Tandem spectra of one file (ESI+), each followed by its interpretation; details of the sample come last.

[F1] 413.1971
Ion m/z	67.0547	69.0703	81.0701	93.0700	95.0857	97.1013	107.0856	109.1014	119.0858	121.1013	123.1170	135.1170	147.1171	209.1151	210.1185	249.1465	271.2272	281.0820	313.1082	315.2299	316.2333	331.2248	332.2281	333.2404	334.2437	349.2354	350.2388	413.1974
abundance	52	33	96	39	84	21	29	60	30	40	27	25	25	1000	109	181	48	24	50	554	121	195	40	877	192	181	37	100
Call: Likely formula C19H34O6S ([M+Na]+, ion C19H34NaO6S+). Observed at 256 s.
Fragment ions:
  67.0547: C5H7+
  81.0701: C6H9+
  95.0857: C7H11+
  109.1014: C8H13+
  209.1151: C10H18NaO3+
  249.1465: C13H22NaO3+
  271.2272: C16H31O3+
  313.1082: C13H22NaO5S+
  315.2299: C19H32NaO2+ (H2O4S lost)
  331.2248: C19H32NaO3+ (H2O3S lost)
  333.2404: C19H34NaO3+ (SO3 lost)
  349.2354: C19H34NaO4+ (O2S lost)
  413.1974: precursor

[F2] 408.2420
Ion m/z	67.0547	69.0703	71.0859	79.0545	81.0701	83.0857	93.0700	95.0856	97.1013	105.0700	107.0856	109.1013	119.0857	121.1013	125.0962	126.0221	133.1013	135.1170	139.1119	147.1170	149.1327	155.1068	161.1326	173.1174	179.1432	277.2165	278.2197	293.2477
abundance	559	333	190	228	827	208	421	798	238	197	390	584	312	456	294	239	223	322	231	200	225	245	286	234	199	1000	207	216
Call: Tentative composition C19H38NO6S+. Observed at 252 s.
Fragment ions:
  67.0547: C5H7+
  69.0703: C5H9+
  71.0859: C5H11+
  79.0545: C6H7+
  81.0701: C6H9+
  83.0857: C6H11+
  93.0700: C7H9+
  95.0856: C7H11+
  97.1013: C7H13+
  105.0700: C8H9+
  107.0856: C8H11+
  109.1013: C8H13+
  119.0857: C9H11+
  125.0962: C8H13O+
  133.1013: C10H13+
  135.1170: C10H15+
  139.1119: C9H15O+
  147.1170: C11H15+
  149.1327: C11H17+
  155.1068: C9H15O2+
  161.1326: C12H17+
  173.1174: C9H17O3+
  179.1432: C12H19O+
  277.2165: C18H29O2+

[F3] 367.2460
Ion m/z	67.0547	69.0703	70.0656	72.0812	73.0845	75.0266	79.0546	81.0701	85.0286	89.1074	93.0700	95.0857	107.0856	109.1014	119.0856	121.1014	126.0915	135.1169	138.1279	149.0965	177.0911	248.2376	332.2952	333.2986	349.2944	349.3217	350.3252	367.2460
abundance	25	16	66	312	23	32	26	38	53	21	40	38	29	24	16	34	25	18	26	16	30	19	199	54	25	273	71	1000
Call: Low-mass fragments fit 149.0965 C10H13O+, 138.1279 C9H16N+, 135.1169 C10H15+, 126.0915 C7H12NO+, 119.0856 C9H11+, 109.1014 C8H13+, 107.0856 C8H11+, 95.0857 C7H11+, 93.0700 C7H9+, 89.1074 C4H13N2+, 85.0286 C4H5O2+, 81.0701 C6H9+, 79.0546 C6H7+, 72.0812 C4H10N+, 70.0656 C4H8N+, 69.0703 C5H9+, 67.0547 C5H7+. Commonly read as 70.0656 (proline immonium), though other structures fit. Formula: undetermined. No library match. Observed at 255 s.

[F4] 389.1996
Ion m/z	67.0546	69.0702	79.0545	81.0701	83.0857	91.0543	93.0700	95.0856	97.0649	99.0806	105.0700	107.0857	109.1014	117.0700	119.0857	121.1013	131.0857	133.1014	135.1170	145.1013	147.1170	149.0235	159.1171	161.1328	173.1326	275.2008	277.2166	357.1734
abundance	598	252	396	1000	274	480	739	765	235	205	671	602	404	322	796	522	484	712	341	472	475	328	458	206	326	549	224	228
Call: Neutral losses: CH4O to 357.1734. Candidate ion formulas, none certain: C22H30ClN2O2+, score 0.56. The first would be C22H29ClN2O2 as [M+H]+. Under C22H30ClN2O2+: fragments: 357.1734 C21H26ClN2O+, 277.2166 C18H29O2+, 275.2008 C18H27O2+, 173.1326 C13H17+, 161.1328 C12H17+, 159.1171 C12H15+, 147.1170 C11H15+, 145.1013 C11H13+, 135.1170 C10H15+, 133.1014 C10H13+, 131.0857 C10H11+, 119.0857 C9H11+, 117.0700 C9H9+, 109.1014 C8H13+, 107.0857 C8H11+, 105.0700 C8H9+, 99.0806 C6H11O+, 97.0649 C6H9O+, 95.0856 C7H11+, 93.0700 C7H9+, 91.0543 C7H7+, 83.0857 C6H11+, 81.0701 C6H9+, 79.0545 C6H7+, 69.0702 C5H9+, 67.0546 C5H7+. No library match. Observed at 249 s.

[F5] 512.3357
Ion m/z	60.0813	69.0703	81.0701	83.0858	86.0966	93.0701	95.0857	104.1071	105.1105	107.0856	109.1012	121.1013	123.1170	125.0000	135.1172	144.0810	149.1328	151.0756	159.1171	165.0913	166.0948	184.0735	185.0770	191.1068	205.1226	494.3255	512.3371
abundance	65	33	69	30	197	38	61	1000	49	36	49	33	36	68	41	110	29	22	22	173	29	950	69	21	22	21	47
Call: Tentatively the lipid LPC 16:0;O (C24H50NO8P, [M+H]+). Observed at 252 s.
Fragment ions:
  60.0813: C3H10N+
  81.0701: C6H9+
  86.0966: C5H12N+
  95.0857: C7H11+
  104.1071: C5H14NO+
  109.1012: C8H13+
  125.0000: C2H6O4P+
  135.1172: C10H15+
  144.0810: C10H10N+
  165.0913: C10H13O2+
  184.0735: C5H15NO4P+
  512.3371: precursor

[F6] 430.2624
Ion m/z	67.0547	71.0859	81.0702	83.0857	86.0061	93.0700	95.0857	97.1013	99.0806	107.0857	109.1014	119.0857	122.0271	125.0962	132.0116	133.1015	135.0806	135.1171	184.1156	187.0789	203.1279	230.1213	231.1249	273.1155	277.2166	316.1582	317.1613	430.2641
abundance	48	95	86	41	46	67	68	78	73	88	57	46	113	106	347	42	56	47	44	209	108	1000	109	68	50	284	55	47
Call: Candidate ion formulas, none certain: C22H40NO5S+, score 0.87. Under C22H40NO5S+: fragments: 316.1582 C15H26NO4S+, 277.2166 C18H29O2+, 273.1155 C13H21O4S+, 230.1213 C11H20NO2S+, 203.1279 C10H19O4+, 187.0789 C9H15O2S+, 184.1156 C10H18NS+, 135.1171 C10H15+, 135.0806 C9H11O+, 133.1015 C10H13+, 132.0116 C4H6NO2S+, 125.0962 C8H13O+, 122.0271 C3H8NO2S+, 119.0857 C9H11+, 109.1014 C8H13+, 107.0857 C8H11+, 99.0806 C6H11O+, 97.1013 C7H13+, 95.0857 C7H11+, 93.0700 C7H9+, 86.0061 C3H4NS+, 83.0857 C6H11+, 81.0702 C6H9+, 71.0859 C5H11+, 67.0547 C5H7+. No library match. Observed at 250 s.

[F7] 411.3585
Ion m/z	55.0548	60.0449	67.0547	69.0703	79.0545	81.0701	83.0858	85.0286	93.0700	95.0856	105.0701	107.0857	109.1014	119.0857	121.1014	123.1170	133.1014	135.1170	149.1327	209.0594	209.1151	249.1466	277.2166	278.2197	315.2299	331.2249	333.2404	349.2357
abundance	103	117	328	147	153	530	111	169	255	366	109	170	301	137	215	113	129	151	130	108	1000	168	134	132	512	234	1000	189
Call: Low-mass fragments fit 149.1327 C11H17+, 135.1170 C10H15+, 133.1014 C10H13+, 123.1170 C9H15+, 119.0857 C9H11+, 109.1014 C8H13+, 107.0857 C8H11+, 105.0701 C8H9+, 95.0856 C7H11+, 93.0700 C7H9+, 85.0286 C4H5O2+, 83.0858 C6H11+, 81.0701 C6H9+, 79.0545 C6H7+, 69.0703 C5H9+, 67.0547 C5H7+, 60.0449 C2H6NO+, 55.0548 C4H7+. Formula: undetermined. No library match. Observed at 254 s.

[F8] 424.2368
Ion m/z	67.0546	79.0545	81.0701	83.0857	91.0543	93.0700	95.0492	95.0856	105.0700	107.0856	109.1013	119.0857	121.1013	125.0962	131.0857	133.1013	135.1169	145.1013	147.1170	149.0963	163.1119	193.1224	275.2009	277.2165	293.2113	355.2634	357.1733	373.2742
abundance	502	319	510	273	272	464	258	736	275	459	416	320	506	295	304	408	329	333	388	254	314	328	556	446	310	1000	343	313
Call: Low-mass fragments fit 163.1119 C11H15O+, 149.0963 C10H13O+, 147.1170 C11H15+, 145.1013 C11H13+, 135.1169 C10H15+, 133.1013 C10H13+, 131.0857 C10H11+, 125.0962 C8H13O+, 119.0857 C9H11+, 109.1013 C8H13+, 107.0856 C8H11+, 105.0700 C8H9+, 95.0856 C7H11+, 95.0492 C6H7O+, 93.0700 C7H9+, 91.0543 C7H7+, 83.0857 C6H11+, 81.0701 C6H9+, 79.0545 C6H7+, 67.0546 C5H7+. Commonly read as 91.0543 (benzyl or tropylium), though other structures fit. Formula: undetermined. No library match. Observed at 250 s.

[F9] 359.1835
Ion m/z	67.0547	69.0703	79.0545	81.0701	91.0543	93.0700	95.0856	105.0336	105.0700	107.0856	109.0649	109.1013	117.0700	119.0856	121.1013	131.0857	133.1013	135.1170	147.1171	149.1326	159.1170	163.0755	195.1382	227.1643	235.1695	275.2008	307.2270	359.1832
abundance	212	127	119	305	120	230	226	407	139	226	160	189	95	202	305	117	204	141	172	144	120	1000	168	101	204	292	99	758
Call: Low-mass fragments fit 159.1170 C12H15+, 149.1326 C11H17+, 147.1171 C11H15+, 135.1170 C10H15+, 133.1013 C10H13+, 131.0857 C10H11+, 119.0856 C9H11+, 117.0700 C9H9+, 109.1013 C8H13+, 109.0649 C7H9O+, 107.0856 C8H11+, 105.0700 C8H9+, 95.0856 C7H11+, 93.0700 C7H9+, 91.0543 C7H7+, 81.0701 C6H9+, 79.0545 C6H7+, 69.0703 C5H9+, 67.0547 C5H7+. Candidate ion formulas, none certain: C19H28NaO5+, score 0.36. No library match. Observed at 251 s.

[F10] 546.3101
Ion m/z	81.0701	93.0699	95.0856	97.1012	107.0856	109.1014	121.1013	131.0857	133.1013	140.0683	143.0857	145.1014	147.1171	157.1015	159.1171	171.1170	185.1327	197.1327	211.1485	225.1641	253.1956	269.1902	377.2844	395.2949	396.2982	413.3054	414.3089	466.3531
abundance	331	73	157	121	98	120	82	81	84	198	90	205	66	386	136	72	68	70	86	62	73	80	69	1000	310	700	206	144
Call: Likely formula C27H44O8S ([M+NH4]+, ion C27H48NO8S+). Observed at 246 s.

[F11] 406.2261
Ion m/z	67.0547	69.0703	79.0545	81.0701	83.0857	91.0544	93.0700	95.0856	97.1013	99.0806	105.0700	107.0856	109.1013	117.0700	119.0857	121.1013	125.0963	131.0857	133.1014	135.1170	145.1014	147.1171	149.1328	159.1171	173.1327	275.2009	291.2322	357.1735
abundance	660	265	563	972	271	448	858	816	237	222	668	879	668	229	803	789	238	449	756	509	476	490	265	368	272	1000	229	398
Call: Candidate ion formulas, none certain: C19H36NO6S+, score 0.55; C22H33ClN3O2+, score 0.15. Under C19H36NO6S+: fragment formulas: 357.1735 C18H29O5S+, 275.2009 C18H27O2+, 173.1327 C13H17+, 159.1171 C12H15+, 149.1328 C11H17+, 147.1171 C11H15+, 145.1014 C11H13+, 135.1170 C10H15+, 133.1014 C10H13+, 131.0857 C10H11+, 125.0963 C8H13O+, 119.0857 C9H11+, 117.0700 C9H9+, 109.1013 C8H13+, 107.0856 C8H11+, 105.0700 C8H9+, 99.0806 C6H11O+, 97.1013 C7H13+, 95.0856 C7H11+, 93.0700 C7H9+, 91.0544 C7H7+, 83.0857 C6H11+, 81.0701 C6H9+, 79.0545 C6H7+, 69.0703 C5H9+, 67.0547 C5H7+. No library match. Observed at 248 s.

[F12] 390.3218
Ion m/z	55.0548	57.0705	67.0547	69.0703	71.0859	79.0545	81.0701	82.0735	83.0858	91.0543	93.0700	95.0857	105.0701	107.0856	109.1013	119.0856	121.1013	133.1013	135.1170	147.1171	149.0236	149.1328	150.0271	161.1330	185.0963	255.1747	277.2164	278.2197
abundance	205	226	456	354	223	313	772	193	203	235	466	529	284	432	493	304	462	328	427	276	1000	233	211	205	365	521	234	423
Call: Tentative composition C21H44NO5+. Observed at 254 s.
Fragment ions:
  55.0548: C4H7+
  57.0705: C4H9+
  67.0547: C5H7+
  69.0703: C5H9+
  71.0859: C5H11+
  79.0545: C6H7+
  81.0701: C6H9+
  83.0858: C6H11+
  91.0543: C7H7+
  93.0700: C7H9+
  95.0857: C7H11+
  105.0701: C8H9+
  107.0856: C8H11+
  109.1013: C8H13+
  119.0856: C9H11+
  133.1013: C10H13+
  135.1170: C10H15+
  147.1171: C11H15+
  149.1328: C11H17+
  161.1330: C12H17+
  277.2164: C18H29O2+

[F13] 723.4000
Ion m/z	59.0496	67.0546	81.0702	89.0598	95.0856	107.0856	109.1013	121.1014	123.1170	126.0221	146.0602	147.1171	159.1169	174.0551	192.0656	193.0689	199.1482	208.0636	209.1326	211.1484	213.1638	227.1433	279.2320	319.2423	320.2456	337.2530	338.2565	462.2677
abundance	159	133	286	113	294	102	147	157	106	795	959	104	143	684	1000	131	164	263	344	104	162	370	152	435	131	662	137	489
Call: Low-mass fragments fit 159.1169 C12H15+, 147.1171 C11H15+, 123.1170 C9H15+, 109.1013 C8H13+, 107.0856 C8H11+, 95.0856 C7H11+, 89.0598 C4H9O2+, 81.0702 C6H9+, 67.0546 C5H7+, 59.0496 C3H7O+. Formula: undetermined. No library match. Observed at 247 s.

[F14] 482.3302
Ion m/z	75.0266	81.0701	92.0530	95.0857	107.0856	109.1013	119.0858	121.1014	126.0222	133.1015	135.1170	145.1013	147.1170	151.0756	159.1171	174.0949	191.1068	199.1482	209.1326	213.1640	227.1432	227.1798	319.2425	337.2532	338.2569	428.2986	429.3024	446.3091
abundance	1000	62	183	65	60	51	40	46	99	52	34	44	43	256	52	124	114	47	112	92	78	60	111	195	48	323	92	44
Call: [M+H]+ of C27H47NO4S; a weak lead is CSCCNC(=O)CCC(C)C1CCC2C3C(O)CC4CC(O)CCC4(C)C3CC(O)C12C or something close to it. Observed at 255 s.
Fragment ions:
  75.0266: C3H7S+
  81.0701: C6H9+
  92.0530: C3H10NS+
  95.0857: C7H11+
  107.0856: C8H11+
  109.1013: C8H13+
  119.0858: C9H11+
  126.0222: C2H8NO3S+
  133.1015: C10H13+
  145.1013: C11H13+
  147.1170: C11H15+
  151.0756: C9H11O2+
  159.1171: C12H15+
  174.0949: C8H16NOS+
  191.1068: C12H15O2+
  199.1482: C15H19+
  209.1326: C16H17+
  213.1640: C16H21+
  227.1432: C16H19O+
  227.1798: C17H23+
  319.2425: C24H31+
  337.2532: C24H33O+
  428.2986: C27H42NOS+ (3 H2O lost)
  446.3091: C27H44NO2S+ (2 H2O lost)
Ranked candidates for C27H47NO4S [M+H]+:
  0.40 CSCCNC(=O)CCC(C)C1CCC2C3C(O)CC4CC(O)CCC4(C)C3CC(O)C12C
  0.13 CSCCNC(=O)CCC(C)C1CCC2C3C(O)C(O)C4CC(O)CCC4(C)C3CCC12C
  0.47 none of these

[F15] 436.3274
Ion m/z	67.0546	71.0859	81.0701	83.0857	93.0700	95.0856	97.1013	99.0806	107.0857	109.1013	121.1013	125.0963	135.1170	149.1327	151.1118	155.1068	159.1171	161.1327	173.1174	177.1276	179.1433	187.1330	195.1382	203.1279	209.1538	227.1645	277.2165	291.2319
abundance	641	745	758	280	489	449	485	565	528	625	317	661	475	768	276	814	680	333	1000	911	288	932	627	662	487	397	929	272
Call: Likely formula C22H42O7 ([M+NH4]+, ion C22H46NO7+). Observed at 248 s.
Fragment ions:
  67.0546: C5H7+
  71.0859: C5H11+
  81.0701: C6H9+
  83.0857: C6H11+
  93.0700: C7H9+
  95.0856: C7H11+
  97.1013: C7H13+
  99.0806: C6H11O+
  107.0857: C8H11+
  109.1013: C8H13+
  125.0963: C8H13O+
  135.1170: C10H15+
  149.1327: C11H17+
  151.1118: C10H15O+
  155.1068: C9H15O2+
  159.1171: C12H15+
  161.1327: C12H17+
  173.1174: C9H17O3+
  177.1276: C12H17O+
  179.1433: C12H19O+
  187.1330: C10H19O3+
  195.1382: C12H19O2+
  203.1279: C10H19O4+
  209.1538: C13H21O2+
  227.1645: C13H23O3+
  291.2319: C19H31O2+

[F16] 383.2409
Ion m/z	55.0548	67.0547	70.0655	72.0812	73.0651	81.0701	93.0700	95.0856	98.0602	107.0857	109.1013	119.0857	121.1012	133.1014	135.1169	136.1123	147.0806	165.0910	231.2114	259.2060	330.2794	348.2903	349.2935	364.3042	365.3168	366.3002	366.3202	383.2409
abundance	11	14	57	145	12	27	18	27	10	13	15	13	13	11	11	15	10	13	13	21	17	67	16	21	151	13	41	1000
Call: Low-mass fragments fit 136.1123 C9H14N+, 135.1169 C10H15+, 133.1014 C10H13+, 119.0857 C9H11+, 109.1013 C8H13+, 107.0857 C8H11+, 98.0602 C5H8NO+, 95.0856 C7H11+, 93.0700 C7H9+, 81.0701 C6H9+, 73.0651 C4H9O+, 72.0812 C4H10N+, 70.0655 C4H8N+, 67.0547 C5H7+, 55.0548 C4H7+. Commonly read as 70.0655 (proline immonium), though other structures fit. Formula: undetermined. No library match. Observed at 249 s.

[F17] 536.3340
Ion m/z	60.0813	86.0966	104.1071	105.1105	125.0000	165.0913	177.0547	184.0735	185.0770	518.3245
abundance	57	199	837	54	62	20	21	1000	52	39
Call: Tentatively the lipid LPC 18:2;O (C26H50NO8P, [M+H]+). Observed at 250 s.
Fragment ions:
  60.0813: C3H10N+
  86.0966: C5H12N+
  104.1071: C5H14NO+
  125.0000: C2H6O4P+
  184.0735: C5H15NO4P+

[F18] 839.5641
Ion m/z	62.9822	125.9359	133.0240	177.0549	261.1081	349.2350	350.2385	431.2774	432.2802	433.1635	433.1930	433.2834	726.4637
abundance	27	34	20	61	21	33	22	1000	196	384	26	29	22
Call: Tentative composition C48H80NaO10+. This scan alone may not settle the call. Observed at 248 s.
Fragment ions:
  177.0549: C10H9O3+
  431.2774: C24H40NaO5+

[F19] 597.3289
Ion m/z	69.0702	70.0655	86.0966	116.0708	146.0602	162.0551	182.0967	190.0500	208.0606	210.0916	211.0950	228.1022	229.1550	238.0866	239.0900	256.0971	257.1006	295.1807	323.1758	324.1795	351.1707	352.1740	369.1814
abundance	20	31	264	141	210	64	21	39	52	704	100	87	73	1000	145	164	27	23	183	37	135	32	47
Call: Tentative composition C32H45N4O7+. This ion alone may not settle the call. Observed at 252 s.
Fragment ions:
  86.0966: C5H12N+
  116.0708: C5H10NO2+
  146.0602: C9H8NO+
  162.0551: C9H8NO2+
  208.0606: C10H10NO4+
  210.0916: C14H12NO+
  228.1022: C14H14NO2+
  229.1550: C11H21N2O3+
  238.0866: C15H12NO2+
  256.0971: C15H14NO3+
  323.1758: C20H23N2O2+
  351.1707: C21H23N2O3+
  369.1814: C21H25N2O4+

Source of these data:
Source: Mus musculus
MS platform: Q Exactive
Method: C18 positive mode DDA Q Exactive
Material: feces
Data set: Maternal Infant Mouse Antibiotics
Repository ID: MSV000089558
